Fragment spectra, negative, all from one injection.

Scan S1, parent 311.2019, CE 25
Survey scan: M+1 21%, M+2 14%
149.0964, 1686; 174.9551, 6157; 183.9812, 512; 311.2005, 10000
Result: Ion formula probably C21H27O2-. This scan alone may not settle the call. Observed at 10.5 min.

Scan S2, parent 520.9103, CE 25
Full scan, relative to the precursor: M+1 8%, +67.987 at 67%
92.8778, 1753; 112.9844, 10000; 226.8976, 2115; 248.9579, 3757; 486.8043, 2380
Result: Reads as inorganic or metal-containing ion. Confidence 0.65. Observed at 10.5 min.

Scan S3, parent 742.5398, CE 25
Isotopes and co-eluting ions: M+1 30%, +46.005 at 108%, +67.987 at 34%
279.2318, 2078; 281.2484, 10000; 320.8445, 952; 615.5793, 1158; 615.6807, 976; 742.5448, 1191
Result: Likely formula C41H78NO8P ([M-H]-, ion C41H77NO8P-). Class: Glycerophospholipids. Confidence 0.81. Observed at 10.5 min.

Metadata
Sample origin: Homo sapiens
MS platform: Thermo Q Exactive Orbitrap
This injection: blank injection
Study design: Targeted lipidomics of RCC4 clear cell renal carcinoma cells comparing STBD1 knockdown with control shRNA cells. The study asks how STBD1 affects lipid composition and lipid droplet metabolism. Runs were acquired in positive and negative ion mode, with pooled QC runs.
Medium: DMEM with 10% fetal bovine serum
Method: negative ion mode
Genotype: control shRNA (shNC)
Strain: RCC4
Material: renal cancer cells
Extract: methanol-chloroform lipid extraction
Project: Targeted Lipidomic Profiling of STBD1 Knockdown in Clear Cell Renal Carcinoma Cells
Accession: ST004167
